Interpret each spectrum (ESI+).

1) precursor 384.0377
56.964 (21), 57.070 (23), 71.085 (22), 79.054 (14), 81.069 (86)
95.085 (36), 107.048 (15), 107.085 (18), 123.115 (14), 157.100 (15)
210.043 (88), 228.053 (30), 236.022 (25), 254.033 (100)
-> By mass alone: 157.100 C12H13+, 123.115 C9H15+, 107.085 C8H11+, 107.048 C7H7O+, 95.085 C7H11+, 81.069 C6H9+, 71.085 C5H11+, 57.070 C4H9+. Tentative formulas, best first: C16H16ClNO6P+ (85% of fragment height). Eluted at 7.8 min.

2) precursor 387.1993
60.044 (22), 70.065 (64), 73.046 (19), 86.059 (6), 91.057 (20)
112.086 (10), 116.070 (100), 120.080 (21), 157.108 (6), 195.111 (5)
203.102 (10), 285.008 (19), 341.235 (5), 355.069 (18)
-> By mass alone: 120.080 C8H10N+, 116.070 C5H10NO2+, 112.086 C5H10N3+, 86.059 C4H8NO+, 70.065 C4H8N+, 60.044 C2H6NO+. Possible markers: 120.080 (phenylalanine immonium), 70.065 (proline immonium). Eluted at 7.8 min.

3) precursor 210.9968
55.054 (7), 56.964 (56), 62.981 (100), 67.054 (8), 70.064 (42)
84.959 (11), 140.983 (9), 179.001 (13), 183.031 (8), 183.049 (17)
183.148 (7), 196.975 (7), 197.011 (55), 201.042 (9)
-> Unassigned. Eluted at 7.8 min.

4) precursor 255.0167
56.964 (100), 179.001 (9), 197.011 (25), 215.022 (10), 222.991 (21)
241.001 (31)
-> Likely calcium adduct ion: CaC9H11O6+. Eluted at 7.8 min.

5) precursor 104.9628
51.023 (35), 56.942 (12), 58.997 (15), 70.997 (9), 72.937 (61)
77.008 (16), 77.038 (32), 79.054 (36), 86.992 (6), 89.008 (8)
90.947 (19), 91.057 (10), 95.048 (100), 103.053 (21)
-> Losses from the precursor: CH4O to 72.937. Eluted at 7.8 min.

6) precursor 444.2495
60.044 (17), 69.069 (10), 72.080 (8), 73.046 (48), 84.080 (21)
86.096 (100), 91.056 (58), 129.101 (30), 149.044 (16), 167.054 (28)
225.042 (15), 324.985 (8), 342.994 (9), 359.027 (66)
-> By mass alone: 149.044 C5H9O5+, 129.101 C6H13N2O+, 86.096 C5H12N+, 84.080 C5H10N+, 72.080 C4H10N+, 69.069 C5H9+, 60.044 C2H6NO+. Possible markers: 86.096 (leucine or isoleucine immonium), 84.080 (lysine or pipecolate immonium). Eluted at 7.8 min.

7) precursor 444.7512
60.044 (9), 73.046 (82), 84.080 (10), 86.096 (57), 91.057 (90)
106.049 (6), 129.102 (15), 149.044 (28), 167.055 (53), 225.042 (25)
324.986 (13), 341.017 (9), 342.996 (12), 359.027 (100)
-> Reads as siloxane background ion. Eluted at 7.8 min.

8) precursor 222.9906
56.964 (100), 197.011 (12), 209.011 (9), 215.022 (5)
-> Likely calcium adduct ion: CaC8H7O5+. Eluted at 7.8 min.

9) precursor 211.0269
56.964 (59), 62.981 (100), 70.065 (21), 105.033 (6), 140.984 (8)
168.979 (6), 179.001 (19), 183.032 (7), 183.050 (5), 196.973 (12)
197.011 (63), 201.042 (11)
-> Likely calcium adduct ion: CaC8H11O4+. Eluted at 7.8 min.

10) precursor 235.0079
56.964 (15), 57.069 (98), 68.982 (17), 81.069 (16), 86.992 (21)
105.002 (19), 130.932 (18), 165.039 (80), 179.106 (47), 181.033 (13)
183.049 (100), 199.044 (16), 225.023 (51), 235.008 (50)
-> No confident match or formula. Eluted at 7.8 min.

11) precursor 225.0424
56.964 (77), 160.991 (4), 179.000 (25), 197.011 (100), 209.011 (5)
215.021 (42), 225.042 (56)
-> Reads as metal adduct ion. Eluted at 7.8 min.

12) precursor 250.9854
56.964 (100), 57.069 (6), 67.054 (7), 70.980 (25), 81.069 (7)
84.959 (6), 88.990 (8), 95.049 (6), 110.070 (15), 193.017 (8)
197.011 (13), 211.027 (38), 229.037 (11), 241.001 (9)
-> By mass alone: 95.049 C6H7O+, 67.054 C5H7+. Eluted at 7.9 min.

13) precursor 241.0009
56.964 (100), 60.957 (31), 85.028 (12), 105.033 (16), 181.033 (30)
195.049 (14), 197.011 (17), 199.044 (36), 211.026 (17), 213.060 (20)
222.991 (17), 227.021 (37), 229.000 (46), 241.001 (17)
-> Losses from the precursor: H2O to 222.991, CO2 to 197.011. By mass alone: 85.028 C4H5O2+. Eluted at 7.9 min.

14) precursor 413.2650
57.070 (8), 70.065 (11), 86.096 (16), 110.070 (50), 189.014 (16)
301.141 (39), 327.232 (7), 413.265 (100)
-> By mass alone: 110.070 C5H8N3+, 86.096 C5H12N+, 70.065 C4H8N+, 57.070 C4H9+. Possible markers: 110.070 (histidine immonium), 86.096 (leucine or isoleucine immonium), 70.065 (proline immonium). Eluted at 7.9 min.

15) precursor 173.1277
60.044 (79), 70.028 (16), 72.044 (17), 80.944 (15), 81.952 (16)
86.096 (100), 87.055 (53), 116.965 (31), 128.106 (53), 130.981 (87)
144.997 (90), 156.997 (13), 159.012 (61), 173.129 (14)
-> Losses from the precursor: CH3NO to 128.106. Ion C8H17N2O2+, likely [M+H]+ of C8H16N2O2; structure open. Eluted at 7.9 min.

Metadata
Source: Homo sapiens
Mass spectrometer: Orbitrap Fusion Lumos
Material: plasma (NIST RM 8231 suite)
Extract: cold ethanol protein precipitation
Method: C18 HSS T3, positive mode
Group: suite 3 material B
Title: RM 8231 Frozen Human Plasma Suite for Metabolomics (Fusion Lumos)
